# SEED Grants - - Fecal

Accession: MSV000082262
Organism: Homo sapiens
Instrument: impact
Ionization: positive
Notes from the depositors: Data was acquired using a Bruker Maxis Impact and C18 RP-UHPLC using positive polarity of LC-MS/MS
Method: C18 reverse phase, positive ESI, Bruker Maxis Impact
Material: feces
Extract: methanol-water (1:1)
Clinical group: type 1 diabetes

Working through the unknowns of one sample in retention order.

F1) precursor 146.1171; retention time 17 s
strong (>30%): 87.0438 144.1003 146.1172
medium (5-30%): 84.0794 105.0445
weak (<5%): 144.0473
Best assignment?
[M]+ of C7H16NO2; best candidate, uncertain: Acetylcholine, CC(=O)OCC[N+](C)(C)C. (p = 0.56).
Candidates for C7H16NO2 [M]+, with the chance of each: Acetylcholine, CC(=O)OCC[N+](C)(C)C: 0.56 | Deoxycarnitine, C[N+](C)(C)CCCC(=O)O: 0.09 | other: 0.35
Fragment ions: 84.0794 = C5H10N+ loss of C2H6O2 | 87.0438 = C4H7O2+ loss of C3H9N | 146.1172 = precursor

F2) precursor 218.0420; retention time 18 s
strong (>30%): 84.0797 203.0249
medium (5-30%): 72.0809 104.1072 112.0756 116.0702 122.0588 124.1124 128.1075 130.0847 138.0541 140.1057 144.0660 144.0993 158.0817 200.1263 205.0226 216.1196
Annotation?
Ion formula probably C6H13KNO5+. Another ion of the same compound would help confirm this. Some main peaks are unassigned, so the spectrum may be mixed.

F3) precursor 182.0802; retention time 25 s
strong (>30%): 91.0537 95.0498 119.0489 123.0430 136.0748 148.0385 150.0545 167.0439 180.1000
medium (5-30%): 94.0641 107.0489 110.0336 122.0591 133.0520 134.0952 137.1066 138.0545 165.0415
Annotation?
Ion formula probably C9H12NO3+. (p = 0.87).
Fragment ions: 91.0537 = C7H7+ loss of C2H5NO3 | 94.0641 = C6H8N+ loss of C3H4O3 | 95.0498 = C6H7O+ loss of C3H5NO2 | 107.0489 = C7H7O+ loss of C2H5NO2 | 119.0489 = C8H7O+ loss of CH5NO2 | 122.0591 = C7H8NO+ loss of C2H4O2 | 123.0430 = C7H7O2+ loss of C2H5NO | 136.0748 = C8H10NO+ loss of CH2O2 | 138.0545 = C7H8NO2+ loss of C2H4O | 148.0385 = C8H6NO2+ loss of CH6O | 150.0545 = C8H8NO2+ loss of CH4O

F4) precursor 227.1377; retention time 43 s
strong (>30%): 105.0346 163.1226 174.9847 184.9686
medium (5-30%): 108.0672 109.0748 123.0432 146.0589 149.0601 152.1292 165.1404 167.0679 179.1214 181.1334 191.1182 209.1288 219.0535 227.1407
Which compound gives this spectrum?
C11H19N2O3+; most likely C11H18N2O3 as [M+H]+. No structure assigned. This scan alone may not settle the call. (p = 0.79).
Candidates for C11H18N2O3 [M+H]+, with the chance of each: O=C(O)CCCCC1CCC2NC(=O)NC12: 0.19 | Mutaaspergillic acid, CC(C)Cc1ncc(C(C)(C)O)n(O)c1=O: 0.06 | other: 0.75
Fragment ions: 105.0346 = C7H5O+ | 109.0748 = C6H9N2+ | 123.0432 = C7H7O2+ | 146.0589 = C9H8NO+ loss of C2H11NO2 | 149.0601 = C9H9O2+ loss of C2H10N2O | 163.1226 = C10H15N2+ loss of CH2O2 + H2O | 167.0679 = C9H11O3+ loss of C2H8N2 | 181.1334 = C10H17N2O+ loss of CH2O2 | 191.1182 = C11H15N2O+ loss of 2 H2O | 209.1288 = C11H17N2O2+ loss of H2O | 227.1407 = precursor

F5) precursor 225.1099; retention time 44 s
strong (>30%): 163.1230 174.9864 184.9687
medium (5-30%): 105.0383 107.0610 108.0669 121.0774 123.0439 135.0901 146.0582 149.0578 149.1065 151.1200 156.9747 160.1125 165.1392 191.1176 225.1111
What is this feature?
Not annotated.

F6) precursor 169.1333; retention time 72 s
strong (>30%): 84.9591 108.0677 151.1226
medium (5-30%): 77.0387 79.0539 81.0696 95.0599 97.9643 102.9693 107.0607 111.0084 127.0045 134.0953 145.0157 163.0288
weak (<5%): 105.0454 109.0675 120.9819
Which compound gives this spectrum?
C9H17N2O+; most likely C9H16N2O as [M+H]+. No structure assigned. (p = 0.75).
Fragment ions: 77.0387 = C6H5+ loss of C3H12N2O | 79.0539 = C6H7+ loss of C3H10N2O | 81.0696 = C6H9+ loss of C3H8N2O | 95.0599 = C5H7N2+ loss of C4H10O | 107.0607 = C6H7N2+ loss of C3H10O | 134.0953 = C9H12N+ loss of H2O + NH3 | 151.1226 = C9H15N2+ loss of H2O

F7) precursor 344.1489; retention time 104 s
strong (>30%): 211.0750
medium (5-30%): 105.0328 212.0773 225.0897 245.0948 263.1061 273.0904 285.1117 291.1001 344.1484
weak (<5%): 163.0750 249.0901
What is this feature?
Ion formula probably C19H22NO5+. (p = 0.84).
Fragment ions: 105.0328 = C7H5O+ | 163.0750 = C10H11O2+ | 211.0750 = C14H11O2+ | 225.0897 = C15H13O2+ | 245.0948 = C18H13O+ loss of CH9NO4 | 249.0901 = C17H13O2+ loss of C2H9NO3 | 263.1061 = C18H15O2+ loss of CH7NO3 | 273.0904 = C19H13O2+ loss of H9NO3 | 285.1117 = C17H17O4+ loss of C2H5NO | 291.1001 = C19H15O3+ loss of 2 H2O + NH3 | 344.1484 = precursor

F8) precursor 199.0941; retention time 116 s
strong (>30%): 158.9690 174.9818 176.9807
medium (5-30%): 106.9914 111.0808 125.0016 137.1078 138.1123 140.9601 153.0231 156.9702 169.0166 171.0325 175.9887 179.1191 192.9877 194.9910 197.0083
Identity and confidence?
Not annotated.

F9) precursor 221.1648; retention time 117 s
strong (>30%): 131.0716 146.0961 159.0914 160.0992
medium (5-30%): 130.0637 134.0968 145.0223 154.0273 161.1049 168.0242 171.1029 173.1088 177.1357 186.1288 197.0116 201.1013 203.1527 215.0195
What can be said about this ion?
C13H21N2O+; most likely C13H20N2O as [M+H]+. No structure assigned. (p = 0.79).
Fragment ions: 134.0968 = C9H12N+ loss of C4H9NO | 146.0961 = C10H12N+ loss of C3H9NO | 159.0914 = C10H11N2+ loss of C3H10O | 173.1088 = C11H13N2+ loss of C2H8O | 186.1288 = C13H16N+ loss of H2O + NH3 | 203.1527 = C13H19N2+ loss of H2O

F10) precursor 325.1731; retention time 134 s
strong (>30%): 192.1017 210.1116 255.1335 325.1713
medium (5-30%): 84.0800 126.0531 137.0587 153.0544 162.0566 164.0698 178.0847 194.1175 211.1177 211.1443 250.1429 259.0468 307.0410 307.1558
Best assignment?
Probably not a sample metabolite as such: calcium adduct ion, CaC16H31NOS+. (p = 0.55)

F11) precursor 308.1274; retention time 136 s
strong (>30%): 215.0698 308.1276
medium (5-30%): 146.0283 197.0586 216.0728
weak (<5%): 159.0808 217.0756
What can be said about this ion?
Ranked ion formulas (unconfirmed): C11H22N3O5S+ 0.26.

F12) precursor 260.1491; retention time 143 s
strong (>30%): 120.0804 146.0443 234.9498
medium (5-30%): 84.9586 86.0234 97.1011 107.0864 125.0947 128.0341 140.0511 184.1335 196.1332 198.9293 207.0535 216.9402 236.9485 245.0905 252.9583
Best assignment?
Neutral losses: CH2O2 + H2O to 196.1332. By mass alone: 107.0864 C8H11+, 97.1011 C7H13+, 86.0234 C3H4NO2+.

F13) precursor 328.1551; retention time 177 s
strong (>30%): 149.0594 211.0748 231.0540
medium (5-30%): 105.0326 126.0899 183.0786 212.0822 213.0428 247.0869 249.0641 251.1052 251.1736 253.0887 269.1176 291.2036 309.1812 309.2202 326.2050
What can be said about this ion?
C19H22NO4+; most likely C19H21NO4 as [M+H]+. No structure assigned. (p = 0.90).
Candidates for C19H21NO4 [M+H]+, with the chance of each: 6-Monoacetylmorphine, CC(=O)OC1C=CC2C3Cc4ccc(O)c5c4C2(CCN3C)C1O5: 0.26 | other: 0.74
Fragment ions: 105.0326 = C7H5O+ | 126.0899 = C7H12NO+ | 149.0594 = C9H9O2+ | 183.0786 = C13H11O+ | 211.0748 = C14H11O2+ | 251.1052 = C17H15O2+ loss of C2H7NO2 | 269.1176 = C17H17O3+ loss of C2H5NO

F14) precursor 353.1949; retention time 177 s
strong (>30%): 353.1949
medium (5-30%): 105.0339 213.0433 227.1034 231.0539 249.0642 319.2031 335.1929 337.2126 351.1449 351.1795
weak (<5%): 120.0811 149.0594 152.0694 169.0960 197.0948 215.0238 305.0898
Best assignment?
Neutral losses: H2S to 319.2031.

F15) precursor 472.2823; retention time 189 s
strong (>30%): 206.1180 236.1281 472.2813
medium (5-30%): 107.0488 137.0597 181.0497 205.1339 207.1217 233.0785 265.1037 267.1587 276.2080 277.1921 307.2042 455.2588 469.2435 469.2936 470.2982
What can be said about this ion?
Ion formula probably C26H38N3O5+. (p = 0.64).
Candidates for C26H37N3O5 [M+H]+, with the chance of each: COc1cc(CCC(=O)NCCCN(CCCCN)C(=O)CCc2ccc(O)cc2)ccc1O (in silico): 0.07 | COc1cc(CCC(=O)NCCCCNCCCNC(=O)CCc2ccc(O)cc2)ccc1O (in silico): 0.03 | other: 0.90
Fragment ions: 107.0488 = C7H7O+ | 137.0597 = C8H9O2+ | 181.0497 = C9H9O4+ | 205.1339 = C12H17N2O+ | 206.1180 = C12H16NO2+ | 233.0785 = C13H13O4+ | 236.1281 = C13H18NO3+ | 265.1037 = C14H17O5+ | 267.1587 = C15H23O4+ | 276.2080 = C16H26N3O+ | 472.2813 = precursor

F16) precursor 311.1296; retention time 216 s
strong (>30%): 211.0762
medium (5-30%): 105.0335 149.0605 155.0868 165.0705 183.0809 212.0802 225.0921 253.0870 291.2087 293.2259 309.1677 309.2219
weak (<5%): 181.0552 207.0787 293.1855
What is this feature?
Ranked ion formulas (unconfirmed): C19H19O4+ 0.56. If C19H19O4+: assigned ions: 253.0870 C16H13O3+, 225.0921 C15H13O2+, 211.0762 C14H11O2+, 207.0787 C15H11O+, 183.0809 C13H11O+, 165.0705 C13H9+, 155.0868 C12H11+, 149.0605 C9H9O2+, 105.0335 C7H5O+.

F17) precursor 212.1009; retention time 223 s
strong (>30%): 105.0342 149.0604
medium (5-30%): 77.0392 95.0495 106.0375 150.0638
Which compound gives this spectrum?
Ranked ion formulas (unconfirmed): C9H14N3O3+ 0.15.

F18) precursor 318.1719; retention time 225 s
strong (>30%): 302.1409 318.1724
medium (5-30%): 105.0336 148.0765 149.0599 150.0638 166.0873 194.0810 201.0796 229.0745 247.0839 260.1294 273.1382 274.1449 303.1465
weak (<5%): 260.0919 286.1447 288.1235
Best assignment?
Ranked ion formulas (unconfirmed): C18H24NO4+ 0.63. If C18H24NO4+: peaks explained: 302.1409 C17H20NO4+, 288.1235 C16H18NO4+, 286.1447 C17H20NO3+, 274.1449 C16H20NO3+, 260.1294 C15H18NO3+, 260.0919 C14H14NO4+, 194.0810 C10H12NO3+, 166.0873 C9H12NO2+, 149.0599 C9H9O2+, 148.0765 C9H10NO+, 105.0336 C7H5O+.

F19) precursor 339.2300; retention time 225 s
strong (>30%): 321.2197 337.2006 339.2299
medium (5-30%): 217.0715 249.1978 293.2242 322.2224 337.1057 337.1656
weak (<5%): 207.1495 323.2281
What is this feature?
Ion formula probably C18H31N2O4+. This scan alone may not settle the call. (p = 0.68).
Fragment ions: 207.1495 = C12H19N2O+ | 249.1978 = C15H25N2O+ loss of C3H6O3 | 293.2242 = C17H29N2O2+ loss of CH2O2 | 321.2197 = C18H29N2O3+ loss of H2O | 339.2299 = precursor

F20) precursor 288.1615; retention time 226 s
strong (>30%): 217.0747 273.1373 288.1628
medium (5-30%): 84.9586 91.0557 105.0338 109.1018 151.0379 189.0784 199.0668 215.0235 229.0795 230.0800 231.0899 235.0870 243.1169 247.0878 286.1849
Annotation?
By mass alone: 109.1018 C8H13+.

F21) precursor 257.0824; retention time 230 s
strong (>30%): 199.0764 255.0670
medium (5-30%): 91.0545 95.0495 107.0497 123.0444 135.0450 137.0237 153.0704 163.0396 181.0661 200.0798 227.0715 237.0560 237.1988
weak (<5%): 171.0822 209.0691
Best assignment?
[M+H]+ of C15H12O4, probably Dihydrodaidzein, O=C1c2ccc(O)cc2OCC1c1ccc(O)cc1. Likely class: Isoflavonoids. (p = 0.77).
Candidates for C15H12O4 [M+H]+, with the chance of each: Dihydrodaidzein, O=C1c2ccc(O)cc2OCC1c1ccc(O)cc1: 0.77 | isoliquiritigenin, O=C(C=Cc1ccc(O)cc1)c1ccc(O)cc1O: 0.04 | 5-hydroxy-3-(4-hydroxyphenyl)-2,3-dihydrochromen-4-one, O=C1c2c(O)cccc2OCC1c1ccc(O)cc1: 0.03 | other: 0.16
Fragment ions: 91.0545 = C7H7+ benzyl/tropylium | 95.0495 = C6H7O+ (piece *c1ccc(O)cc1) | 107.0497 = C7H7O+ | 123.0444 = C7H7O2+ | 135.0450 = C8H7O2+ | 137.0237 = C7H5O3+ | 153.0704 = C12H9+ | 163.0396 = C9H7O3+ (piece *C1COc2cc(O)ccc2C1=O) | 181.0661 = C13H9O+ loss of C2H4O3 | 199.0764 = C13H11O2+ loss of C2H2O2 | 227.0715 = C14H11O3+ loss of CH2O

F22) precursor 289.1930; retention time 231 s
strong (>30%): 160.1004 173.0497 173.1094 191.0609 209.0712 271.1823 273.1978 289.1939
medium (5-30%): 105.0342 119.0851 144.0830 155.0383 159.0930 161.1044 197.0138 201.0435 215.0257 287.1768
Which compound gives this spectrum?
Neutral losses: H2O to 271.1823.

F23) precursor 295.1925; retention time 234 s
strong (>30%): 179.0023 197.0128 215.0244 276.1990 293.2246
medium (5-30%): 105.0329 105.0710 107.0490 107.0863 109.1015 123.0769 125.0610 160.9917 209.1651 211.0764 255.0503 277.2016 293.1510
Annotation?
By mass alone: 125.0610 C7H9O2+, 109.1015 C8H13+, 107.0863 C8H11+.

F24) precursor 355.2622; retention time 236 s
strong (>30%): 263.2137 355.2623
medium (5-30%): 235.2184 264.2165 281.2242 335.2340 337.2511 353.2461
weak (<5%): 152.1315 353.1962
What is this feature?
Ion formula probably C19H35N2O4+. (p = 0.62).
Fragment ions: 235.2184 = C15H27N2+ | 263.2137 = C16H27N2O+ loss of C3H8O3 | 281.2242 = C16H29N2O2+ loss of C3H6O2 | 337.2511 = C19H33N2O3+ loss of H2O | 355.2623 = precursor

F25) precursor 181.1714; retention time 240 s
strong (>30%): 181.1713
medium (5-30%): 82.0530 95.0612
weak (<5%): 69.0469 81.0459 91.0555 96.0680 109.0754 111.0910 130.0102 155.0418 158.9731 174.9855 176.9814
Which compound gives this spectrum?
C11H21N2+; most likely C11H20N2 as [M+H]+. No structure assigned. (p = 0.74).
Candidates for C11H20N2 [M+H]+, with the chance of each: 2-octyl-1H-imidazole, CCCCCCCCc1ncc[nH]1: 0.06 | 5-butyl-2-(2-methylpropyl)-1H-imidazole, CCCCc1cnc(CC(C)C)[nH]1: 0.04 | other: 0.90
Fragment ions: 81.0459 = C4H5N2+ | 91.0555 = C7H7+ loss of C4H14N2 | 95.0612 = C5H7N2+ loss of C6H14 | 109.0754 = C6H9N2+ loss of C5H12 | 111.0910 = C6H11N2+ loss of C5H10 | 181.1713 = precursor
